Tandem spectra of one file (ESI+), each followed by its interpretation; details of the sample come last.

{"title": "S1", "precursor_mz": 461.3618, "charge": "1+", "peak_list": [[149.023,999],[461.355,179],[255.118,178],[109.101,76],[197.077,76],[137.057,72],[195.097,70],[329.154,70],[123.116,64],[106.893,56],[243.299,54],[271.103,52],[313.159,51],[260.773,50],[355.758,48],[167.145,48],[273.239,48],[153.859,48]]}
[M+H]+ of C29H48O4; a weak lead is 1-O-decyl 2-O-(9-methyldecyl) benzene-1,2-dicarboxylate, CCCCCCCCCCOC(=O)c1ccccc1C(=O)OCCCCCCCCC(C)C or something close to it. This scan alone may not settle the call. Confidence 0.51. Retention time: 5133 s.
Possible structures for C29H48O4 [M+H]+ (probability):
0.22 1-O-decyl 2-O-undecyl benzene-1,2-dicarboxylate, CCCCCCCCCCCOC(=O)c1ccccc1C(=O)OCCCCCCCCCC
0.04 CCCCCCCCCCCCCCOC(=O)c1ccccc1C(=O)OC(C(C)C)C(C)C
0.03 2-O-heptan-2-yl 1-O-tetradecyl benzene-1,2-dicarboxylate, CCCCCCCCCCCCCCOC(=O)c1ccccc1C(=O)OC(C)CCCCC
0.03 1-O-decyl 2-O-(9-methyldecyl) benzene-1,2-dicarboxylate, CCCCCCCCCCOC(=O)c1ccccc1C(=O)OCCCCCCCCC(C)C
0.68 not listed

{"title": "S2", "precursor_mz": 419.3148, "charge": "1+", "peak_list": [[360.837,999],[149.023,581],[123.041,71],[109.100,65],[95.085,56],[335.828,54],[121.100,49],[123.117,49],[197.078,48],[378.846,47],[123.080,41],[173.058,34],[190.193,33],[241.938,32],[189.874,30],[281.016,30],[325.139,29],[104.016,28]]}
Ion formula probably C26H43O4+. This scan alone may not settle the call. Much of the strong signal is not assigned to this ion. Retention time: 5159 s.

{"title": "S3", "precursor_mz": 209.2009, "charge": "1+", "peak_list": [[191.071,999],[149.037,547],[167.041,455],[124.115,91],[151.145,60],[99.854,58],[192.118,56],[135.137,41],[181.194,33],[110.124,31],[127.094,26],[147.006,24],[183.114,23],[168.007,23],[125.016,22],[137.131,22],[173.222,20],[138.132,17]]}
Ion formula C13H25N2+; adduct and structure open. This scan alone may not settle the call. Much of the strong signal is not assigned to this ion. Retention time: 5100 s.

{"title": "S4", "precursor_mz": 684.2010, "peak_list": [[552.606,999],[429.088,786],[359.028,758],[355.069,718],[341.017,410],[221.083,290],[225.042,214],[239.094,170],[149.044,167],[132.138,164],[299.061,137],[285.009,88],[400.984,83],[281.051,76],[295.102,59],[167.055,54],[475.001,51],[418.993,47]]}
Likely siloxane background ion. Confidence 0.95. Retention time: 5074 s.

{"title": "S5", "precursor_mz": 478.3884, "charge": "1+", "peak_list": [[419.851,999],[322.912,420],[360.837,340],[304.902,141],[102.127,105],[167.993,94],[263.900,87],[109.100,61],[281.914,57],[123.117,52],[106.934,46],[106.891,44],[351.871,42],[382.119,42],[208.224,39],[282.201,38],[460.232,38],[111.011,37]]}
Low-mass fragments fit 123.117 C9H15+, 102.127 C6H16N+. Retention time: 5170 s.

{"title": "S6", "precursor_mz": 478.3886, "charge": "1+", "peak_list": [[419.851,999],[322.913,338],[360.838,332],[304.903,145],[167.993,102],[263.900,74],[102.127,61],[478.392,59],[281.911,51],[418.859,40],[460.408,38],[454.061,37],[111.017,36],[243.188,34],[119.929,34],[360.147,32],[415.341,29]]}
Ion formula probably C29H52NO4+. This scan alone may not settle the call. Much of the strong signal is not assigned to this ion. Retention time: 5103 s.

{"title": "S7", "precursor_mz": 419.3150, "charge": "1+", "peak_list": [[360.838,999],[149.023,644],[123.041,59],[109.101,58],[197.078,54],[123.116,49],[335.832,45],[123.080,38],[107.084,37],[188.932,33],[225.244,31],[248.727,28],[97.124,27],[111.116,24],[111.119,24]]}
Likely formula C26H42O4 ([M+H]+, ion C26H43O4+). Much of the strong signal is not assigned to this ion. Retention time: 5092 s.

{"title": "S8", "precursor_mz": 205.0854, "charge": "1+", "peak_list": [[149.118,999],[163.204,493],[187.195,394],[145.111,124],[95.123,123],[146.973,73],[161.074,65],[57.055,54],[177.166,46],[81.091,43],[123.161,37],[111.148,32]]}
Ion formula probably C12H13O3+. This scan alone may not settle the call. Much of the strong signal is not assigned to this ion. Retention time: 5180 s.

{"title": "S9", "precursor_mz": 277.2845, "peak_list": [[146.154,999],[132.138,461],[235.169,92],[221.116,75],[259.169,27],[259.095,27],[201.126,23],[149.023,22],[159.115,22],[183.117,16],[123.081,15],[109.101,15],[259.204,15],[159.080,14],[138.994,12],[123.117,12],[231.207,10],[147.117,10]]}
Low-mass fragments fit 146.154 C8H20NO+, 132.138 C7H18NO+. Retention time: 5038 s.

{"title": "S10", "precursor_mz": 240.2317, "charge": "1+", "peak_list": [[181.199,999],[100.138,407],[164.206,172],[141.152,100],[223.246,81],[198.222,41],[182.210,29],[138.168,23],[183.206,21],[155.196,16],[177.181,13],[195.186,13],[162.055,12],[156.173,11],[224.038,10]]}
Ion formula probably C15H30NO+. This scan alone may not settle the call. Much of the strong signal is not assigned to this ion. Retention time: 5065 s.

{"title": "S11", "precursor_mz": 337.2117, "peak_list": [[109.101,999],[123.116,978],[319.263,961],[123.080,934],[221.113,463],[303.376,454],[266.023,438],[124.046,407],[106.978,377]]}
Fragments: 123.116 C9H15+, 123.080 C8H11O+, 109.101 C8H13+. Ion formula probably C18H29N2O4+. Retention time: 5168 s.

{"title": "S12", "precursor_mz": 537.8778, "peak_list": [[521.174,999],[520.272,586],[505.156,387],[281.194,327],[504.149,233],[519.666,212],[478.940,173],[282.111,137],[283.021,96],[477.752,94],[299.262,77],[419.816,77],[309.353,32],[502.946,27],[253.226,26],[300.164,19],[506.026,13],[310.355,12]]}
Likely inorganic or metal-containing ion. This scan alone may not settle the call. Confidence 0.78. Retention time: 5184 s.

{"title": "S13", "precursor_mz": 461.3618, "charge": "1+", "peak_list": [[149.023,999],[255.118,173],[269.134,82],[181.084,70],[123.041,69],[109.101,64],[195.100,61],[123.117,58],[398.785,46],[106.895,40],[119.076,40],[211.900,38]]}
Likely formula C29H48O4 ([M+H]+, ion C29H49O4+). Likely class: Benzene and substituted derivatives. This scan alone may not settle the call. Confidence 0.86. Retention time: 5199 s.
Possible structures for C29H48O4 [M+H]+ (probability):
0.13 1-O-decyl 2-O-undecyl benzene-1,2-dicarboxylate, CCCCCCCCCCCOC(=O)c1ccccc1C(=O)OCCCCCCCCCC
0.08 2-henicosoxycarbonylbenzoic acid, CCCCCCCCCCCCCCCCCCCCCOC(=O)c1ccccc1C(=O)O
0.79 not listed

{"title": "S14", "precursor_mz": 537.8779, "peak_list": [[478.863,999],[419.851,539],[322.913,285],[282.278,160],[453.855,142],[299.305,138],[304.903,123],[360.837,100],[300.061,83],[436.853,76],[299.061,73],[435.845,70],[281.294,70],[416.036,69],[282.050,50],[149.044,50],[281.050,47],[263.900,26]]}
Likely inorganic or metal-containing ion. Confidence 0.80. Retention time: 5115 s.

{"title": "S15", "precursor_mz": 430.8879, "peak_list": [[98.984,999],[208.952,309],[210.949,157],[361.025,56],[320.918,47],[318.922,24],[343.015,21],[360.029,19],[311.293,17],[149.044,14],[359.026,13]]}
Likely inorganic or metal-containing ion. Confidence 0.80. Retention time: 5059 s.

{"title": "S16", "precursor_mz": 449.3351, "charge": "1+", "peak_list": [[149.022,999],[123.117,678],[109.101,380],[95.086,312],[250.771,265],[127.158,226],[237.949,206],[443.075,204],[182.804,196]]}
Low-mass fragments fit 123.117 C9H15+, 109.101 C8H13+, 95.086 C7H11+. Retention time: 5158 s.

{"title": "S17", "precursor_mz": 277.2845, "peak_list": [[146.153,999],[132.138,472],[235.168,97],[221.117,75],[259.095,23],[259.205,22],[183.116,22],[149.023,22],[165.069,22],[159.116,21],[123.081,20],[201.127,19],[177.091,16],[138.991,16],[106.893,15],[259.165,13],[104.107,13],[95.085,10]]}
Low-mass fragments fit 146.153 C8H20NO+, 132.138 C7H18NO+. Retention time: 5106 s.

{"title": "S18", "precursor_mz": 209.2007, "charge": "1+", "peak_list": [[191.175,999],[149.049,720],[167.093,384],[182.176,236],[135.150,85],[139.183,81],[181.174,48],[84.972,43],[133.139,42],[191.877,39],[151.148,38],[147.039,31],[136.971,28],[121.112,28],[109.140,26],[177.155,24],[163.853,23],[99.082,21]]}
Ion formula C13H25N2+; adduct and structure open. This scan alone may not settle the call. Much of the strong signal is not assigned to this ion. Retention time: 5168 s.

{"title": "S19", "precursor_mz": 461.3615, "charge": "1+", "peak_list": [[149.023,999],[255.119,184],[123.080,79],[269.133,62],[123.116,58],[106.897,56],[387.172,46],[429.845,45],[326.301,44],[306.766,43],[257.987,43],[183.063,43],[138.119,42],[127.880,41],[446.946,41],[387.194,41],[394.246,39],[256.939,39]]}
[M+H]+ of C29H48O4; a weak lead is 1-O-decyl 2-O-(9-methyldecyl) benzene-1,2-dicarboxylate, CCCCCCCCCCOC(=O)c1ccccc1C(=O)OCCCCCCCCC(C)C or something close to it. Likely class: Benzene and substituted derivatives. This scan alone may not settle the call. Confidence 0.51. Retention time: 5065 s.
Possible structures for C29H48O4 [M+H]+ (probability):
0.22 1-O-decyl 2-O-undecyl benzene-1,2-dicarboxylate, CCCCCCCCCCCOC(=O)c1ccccc1C(=O)OCCCCCCCCCC
0.04 CCCCCCCCCCCCCCOC(=O)c1ccccc1C(=O)OC(C(C)C)C(C)C
0.03 2-O-heptan-2-yl 1-O-tetradecyl benzene-1,2-dicarboxylate, CCCCCCCCCCCCCCOC(=O)c1ccccc1C(=O)OC(C)CCCCC
0.03 1-O-decyl 2-O-(9-methyldecyl) benzene-1,2-dicarboxylate, CCCCCCCCCCOC(=O)c1ccccc1C(=O)OCCCCCCCCC(C)C
0.68 not listed

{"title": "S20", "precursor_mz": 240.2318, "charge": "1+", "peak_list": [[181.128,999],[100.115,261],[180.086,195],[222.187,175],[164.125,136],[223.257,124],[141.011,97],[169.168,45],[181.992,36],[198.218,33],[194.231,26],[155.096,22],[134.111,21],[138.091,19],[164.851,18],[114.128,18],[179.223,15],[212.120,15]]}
Ion formula probably C15H30NO+. This scan alone may not settle the call. Much of the strong signal is not assigned to this ion. Retention time: 5201 s.

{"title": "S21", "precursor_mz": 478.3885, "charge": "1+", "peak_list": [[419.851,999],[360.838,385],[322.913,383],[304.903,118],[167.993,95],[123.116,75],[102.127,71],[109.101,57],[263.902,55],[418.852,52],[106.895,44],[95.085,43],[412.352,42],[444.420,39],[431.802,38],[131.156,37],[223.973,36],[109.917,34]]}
Ion formula probably C29H52NO4+. This scan alone may not settle the call. Much of the strong signal is not assigned to this ion. Retention time: 5035 s.

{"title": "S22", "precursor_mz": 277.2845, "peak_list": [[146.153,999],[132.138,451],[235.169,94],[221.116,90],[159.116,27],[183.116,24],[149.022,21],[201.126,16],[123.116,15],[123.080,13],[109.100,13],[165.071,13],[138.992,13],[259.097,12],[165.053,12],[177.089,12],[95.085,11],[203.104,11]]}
Low-mass fragments fit 146.153 C8H20NO+, 132.138 C7H18NO+. Retention time: 5173 s.

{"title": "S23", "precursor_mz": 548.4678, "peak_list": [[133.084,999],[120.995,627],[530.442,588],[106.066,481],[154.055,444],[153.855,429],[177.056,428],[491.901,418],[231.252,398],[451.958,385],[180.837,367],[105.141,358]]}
Ion formula probably C34H62NO4+. This scan alone may not settle the call. Retention time: 5203 s.

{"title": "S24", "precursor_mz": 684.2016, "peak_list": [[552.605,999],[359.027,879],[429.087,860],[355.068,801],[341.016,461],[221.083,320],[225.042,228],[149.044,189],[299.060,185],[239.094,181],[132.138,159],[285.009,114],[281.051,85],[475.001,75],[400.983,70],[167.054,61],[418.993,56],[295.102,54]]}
Likely siloxane background ion. Confidence 0.95. Retention time: 5141 s.

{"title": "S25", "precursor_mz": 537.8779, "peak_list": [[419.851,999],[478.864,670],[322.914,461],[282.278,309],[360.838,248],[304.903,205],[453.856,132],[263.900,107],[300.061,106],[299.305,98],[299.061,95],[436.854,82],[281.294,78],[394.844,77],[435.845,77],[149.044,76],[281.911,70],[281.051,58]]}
Likely inorganic or metal-containing ion. Confidence 0.80. Retention time: 5049 s.

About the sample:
Sample origin: Homo sapiens
Mass spectrometer: LTQ Orbitrap Velos
Treatment: mock infection (control)
Time: 12 h
Method: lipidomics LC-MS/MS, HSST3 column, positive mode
Material: primary lung fibroblasts
Data set: Primary human fibroblasts Lipidome response to an icMERS coronavirus (GNPS)
